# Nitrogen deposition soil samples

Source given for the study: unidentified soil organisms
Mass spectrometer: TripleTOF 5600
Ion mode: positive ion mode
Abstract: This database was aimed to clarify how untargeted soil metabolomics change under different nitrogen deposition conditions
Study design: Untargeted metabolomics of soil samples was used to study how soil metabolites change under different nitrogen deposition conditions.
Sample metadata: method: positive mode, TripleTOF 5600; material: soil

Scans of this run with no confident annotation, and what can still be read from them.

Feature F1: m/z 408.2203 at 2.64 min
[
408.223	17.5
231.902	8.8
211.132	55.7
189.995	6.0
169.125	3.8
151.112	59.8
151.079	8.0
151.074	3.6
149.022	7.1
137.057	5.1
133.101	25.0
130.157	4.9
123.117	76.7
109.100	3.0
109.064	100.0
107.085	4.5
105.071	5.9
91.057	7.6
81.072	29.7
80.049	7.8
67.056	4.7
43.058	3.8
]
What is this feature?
Ion C18H34NO9+, likely [M+NH4]+ of C18H30O9; structure open. Estimated probability 0.80.
Assigned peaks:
105.071 C8H9+
107.085 C8H11+
109.064 C7H9O+
123.117 C9H15+
133.101 C10H13+
151.112 C10H15O+
211.132 C12H19O3+
408.223 C18H34NO9+ precursor

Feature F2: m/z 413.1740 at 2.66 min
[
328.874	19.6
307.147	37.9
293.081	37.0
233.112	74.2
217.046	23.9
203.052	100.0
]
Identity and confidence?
Losses from the precursor: C6H12O6 to 233.112. Formula candidates: C19H29N2O6S+ (score 0.10, explains 89%).

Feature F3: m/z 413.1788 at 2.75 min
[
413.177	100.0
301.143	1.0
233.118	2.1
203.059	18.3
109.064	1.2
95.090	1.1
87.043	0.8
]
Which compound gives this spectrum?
Ion formula probably C18H30NaO9+. Another ion of the same compound would help confirm this.

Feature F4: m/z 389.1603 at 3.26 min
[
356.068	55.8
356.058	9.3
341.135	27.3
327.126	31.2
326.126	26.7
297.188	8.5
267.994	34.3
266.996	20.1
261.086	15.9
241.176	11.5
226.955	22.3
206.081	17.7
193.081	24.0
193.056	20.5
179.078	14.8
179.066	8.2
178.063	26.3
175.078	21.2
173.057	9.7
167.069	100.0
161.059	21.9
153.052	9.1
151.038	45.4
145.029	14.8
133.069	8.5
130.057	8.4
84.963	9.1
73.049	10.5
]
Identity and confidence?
Ion formula probably C21H25O7+.

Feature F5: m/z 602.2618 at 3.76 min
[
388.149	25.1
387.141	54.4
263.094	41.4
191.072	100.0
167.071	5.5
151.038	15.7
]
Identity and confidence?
Formula candidates: C31H40NO11+ (score 0.13, explains 100%).

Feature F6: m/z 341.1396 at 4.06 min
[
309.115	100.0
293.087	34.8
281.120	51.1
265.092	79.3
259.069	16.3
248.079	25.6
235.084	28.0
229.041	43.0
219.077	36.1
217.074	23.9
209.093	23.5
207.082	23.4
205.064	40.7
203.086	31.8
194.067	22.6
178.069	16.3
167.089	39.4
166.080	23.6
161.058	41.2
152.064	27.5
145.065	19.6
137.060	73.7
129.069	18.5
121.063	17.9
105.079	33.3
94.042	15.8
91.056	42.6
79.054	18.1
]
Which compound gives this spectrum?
Losses from the precursor: CH4O to 309.115, C2H4O2 to 281.120.

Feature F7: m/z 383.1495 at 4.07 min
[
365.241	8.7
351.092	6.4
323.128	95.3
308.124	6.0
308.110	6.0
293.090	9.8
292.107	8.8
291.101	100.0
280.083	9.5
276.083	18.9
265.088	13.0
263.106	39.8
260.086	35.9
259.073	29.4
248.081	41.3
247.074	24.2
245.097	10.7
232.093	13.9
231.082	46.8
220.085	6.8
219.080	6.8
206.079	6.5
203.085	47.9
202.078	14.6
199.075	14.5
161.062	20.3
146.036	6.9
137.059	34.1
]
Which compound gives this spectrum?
Ion C22H23O6+, likely [M+H]+ of C22H22O6; structure open. Estimated probability 0.76.
Chance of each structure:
COc1cc(-c2c(C)c(COC(C)=O)cc3cc(OC)c(O)cc23)ccc1O as [M+H]+ (in silico), p=0.07
COc1cc(C2Oc3c(OC)cc(C=CCO)cc3C2COC(C)=O)ccc1O as [M+H-H2O]+ (in silico), p=0.03
something else, p=0.90
Assigned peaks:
137.059 C8H9O2+
199.075 C13H11O2+
203.085 C16H11+
219.080 C16H11O+
231.082 C17H11O+
245.097 C18H13O+
247.074 C17H11O2+
263.106 C18H15O2+
265.088 C17H13O3+
291.101 C19H15O3+ (C3H8O3 lost)
323.128 C20H19O4+ (C2H4O2 lost)

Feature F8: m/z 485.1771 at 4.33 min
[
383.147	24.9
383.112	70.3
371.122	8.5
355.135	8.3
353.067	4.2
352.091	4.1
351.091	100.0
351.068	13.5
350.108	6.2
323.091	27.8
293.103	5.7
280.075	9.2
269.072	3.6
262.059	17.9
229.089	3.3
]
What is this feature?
Formula candidates: C21H29N2O11+ (score 0.15, explains 93%).

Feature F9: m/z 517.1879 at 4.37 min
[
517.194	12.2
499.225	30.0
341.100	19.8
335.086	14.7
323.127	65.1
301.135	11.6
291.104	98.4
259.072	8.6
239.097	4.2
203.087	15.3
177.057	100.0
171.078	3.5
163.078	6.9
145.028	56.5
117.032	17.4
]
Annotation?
Ion formula probably C30H29O8+. Estimated probability 0.73.
Assigned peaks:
117.032 C8H5O+
145.028 C9H5O2+
203.087 C16H11+
291.104 C19H15O3+
323.127 C20H19O4+
341.100 C19H17O6+

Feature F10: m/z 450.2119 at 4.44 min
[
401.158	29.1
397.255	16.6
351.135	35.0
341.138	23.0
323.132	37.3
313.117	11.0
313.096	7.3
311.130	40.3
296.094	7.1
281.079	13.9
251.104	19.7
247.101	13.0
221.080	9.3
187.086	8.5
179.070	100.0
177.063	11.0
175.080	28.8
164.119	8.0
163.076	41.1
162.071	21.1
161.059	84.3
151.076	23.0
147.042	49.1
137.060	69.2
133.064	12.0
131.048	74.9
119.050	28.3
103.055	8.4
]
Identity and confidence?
Ion formula probably C23H32NO8+. Estimated probability 0.58.
Assigned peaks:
103.055 C8H7+
119.050 C8H7O+
131.048 C9H7O+
133.064 C9H9O+
137.060 C8H9O2+
151.076 C9H11O2+
161.059 C10H9O2+
163.076 C10H11O2+
179.070 C10H11O3+
221.080 C12H13O4+
341.138 C20H21O5+
401.158 C22H25O7+ (CH7NO lost)

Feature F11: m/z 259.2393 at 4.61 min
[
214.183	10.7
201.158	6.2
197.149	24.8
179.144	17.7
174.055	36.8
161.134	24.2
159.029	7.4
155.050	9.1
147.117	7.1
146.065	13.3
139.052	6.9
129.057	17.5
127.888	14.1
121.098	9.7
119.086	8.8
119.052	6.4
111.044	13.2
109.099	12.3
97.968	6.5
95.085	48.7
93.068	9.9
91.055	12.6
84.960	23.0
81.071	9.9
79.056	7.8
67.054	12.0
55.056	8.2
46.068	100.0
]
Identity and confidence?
Losses from the precursor: C2H7N to 214.183. Fragments with one fitting formula: 95.085 C7H11+, 81.071 C6H9+, 67.054 C5H7+.

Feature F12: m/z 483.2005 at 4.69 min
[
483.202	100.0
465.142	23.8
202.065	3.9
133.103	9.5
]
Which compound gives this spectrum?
The ion is C25H32NaO8+. Another ion of the same compound would help confirm this.

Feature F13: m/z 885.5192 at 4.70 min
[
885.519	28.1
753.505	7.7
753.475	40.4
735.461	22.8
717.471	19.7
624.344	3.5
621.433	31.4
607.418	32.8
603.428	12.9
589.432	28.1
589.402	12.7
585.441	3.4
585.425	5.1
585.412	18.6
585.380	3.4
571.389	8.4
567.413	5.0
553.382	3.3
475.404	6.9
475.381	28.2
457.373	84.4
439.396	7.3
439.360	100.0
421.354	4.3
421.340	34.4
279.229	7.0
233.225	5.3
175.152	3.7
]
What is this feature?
Ion formula probably C46H77O16+. Estimated probability 0.61.
Chance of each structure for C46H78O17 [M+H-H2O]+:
Macrophyllosaponin D, CC(CCC(OC1OCC(O)C(O)C1OC1OCC(O)C(O)C1O)C(C)(C)O)C1CCC2(C)C3C(O)CC4C(C)(C)C(OC5OC(C)C(O)C(O)C5O)CC(O)C45CC35CCC12C, p=0.15
something else, p=0.85
Assigned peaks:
233.225 C17H29+
279.229 C18H31O2+
421.354 C23H49O6+
439.360 C30H47O2+
439.396 C31H51O+
475.381 C30H51O4+
475.404 C27H55O6+
567.413 C29H59O10+
571.389 C31H55O9+
585.412 C36H57O6+
585.425 C29H61O11+
589.432 C32H61O9+
603.428 C36H59O7+
607.418 C35H59O8+
621.433 C36H61O8+
717.471 C45H65O7+
735.461 C41H67O11+
753.475 C41H69O12+
753.505 C38H73O14+
885.519 C46H77O16+ precursor

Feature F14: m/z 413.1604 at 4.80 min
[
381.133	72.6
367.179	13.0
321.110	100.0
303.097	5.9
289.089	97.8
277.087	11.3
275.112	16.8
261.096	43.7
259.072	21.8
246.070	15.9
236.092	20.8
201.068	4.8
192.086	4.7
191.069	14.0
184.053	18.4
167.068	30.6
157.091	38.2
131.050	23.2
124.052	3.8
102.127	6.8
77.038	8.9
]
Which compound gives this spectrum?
Losses from the precursor: CH4O to 381.133. Fragments with one fitting formula: 102.127 C6H16N+.

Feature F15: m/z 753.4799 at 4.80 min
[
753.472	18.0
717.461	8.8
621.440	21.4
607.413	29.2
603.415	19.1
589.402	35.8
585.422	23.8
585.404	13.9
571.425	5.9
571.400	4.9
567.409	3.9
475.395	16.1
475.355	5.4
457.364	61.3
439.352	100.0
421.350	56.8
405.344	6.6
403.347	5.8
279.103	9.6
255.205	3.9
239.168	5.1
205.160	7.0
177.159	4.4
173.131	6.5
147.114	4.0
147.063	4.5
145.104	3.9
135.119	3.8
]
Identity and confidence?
Ion formula probably C41H69O12+. Estimated probability 0.83.
Assigned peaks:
173.131 C13H17+
205.160 C14H21O+
279.103 C18H15O3+
457.364 C30H49O3+
571.425 C32H59O8+
585.404 C32H57O9+
585.422 C29H61O11+
603.415 C32H59O10+
621.440 C36H61O8+
717.461 C41H65O10+ (2 H2O lost)
753.472 C41H69O12+ precursor

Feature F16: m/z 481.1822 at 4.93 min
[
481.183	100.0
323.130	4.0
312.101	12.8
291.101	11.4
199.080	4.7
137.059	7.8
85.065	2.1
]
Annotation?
Formula candidates: C25H30NaO8+ (score 0.21, explains 100%); C22H29N2O10+ (score 0.09, explains 100%); C27H29O8+ (score 0.08, explains 100%).

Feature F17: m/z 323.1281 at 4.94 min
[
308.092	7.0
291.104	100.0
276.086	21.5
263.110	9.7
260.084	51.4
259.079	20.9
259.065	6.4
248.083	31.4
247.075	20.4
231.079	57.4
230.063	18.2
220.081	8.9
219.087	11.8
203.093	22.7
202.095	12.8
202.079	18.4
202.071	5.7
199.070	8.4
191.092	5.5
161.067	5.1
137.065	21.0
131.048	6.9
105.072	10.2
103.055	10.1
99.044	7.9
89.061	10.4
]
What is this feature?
Ion C20H19O4+, likely [M+H]+ of C20H18O4; structure open.

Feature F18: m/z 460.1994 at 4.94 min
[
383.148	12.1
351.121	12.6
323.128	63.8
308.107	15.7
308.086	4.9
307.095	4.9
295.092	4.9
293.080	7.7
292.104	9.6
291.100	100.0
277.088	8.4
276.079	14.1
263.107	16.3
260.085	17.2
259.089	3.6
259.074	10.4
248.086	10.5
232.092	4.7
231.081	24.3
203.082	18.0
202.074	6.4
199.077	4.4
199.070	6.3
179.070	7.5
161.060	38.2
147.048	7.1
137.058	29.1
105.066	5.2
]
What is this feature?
Ion C24H30NO8+, likely [M+NH4]+ of C24H26O8; structure open.

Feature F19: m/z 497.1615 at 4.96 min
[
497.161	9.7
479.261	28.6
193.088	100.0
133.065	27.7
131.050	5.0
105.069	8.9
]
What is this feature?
Formula candidates: C27H29O7S+ (score 0.11, explains 79%).
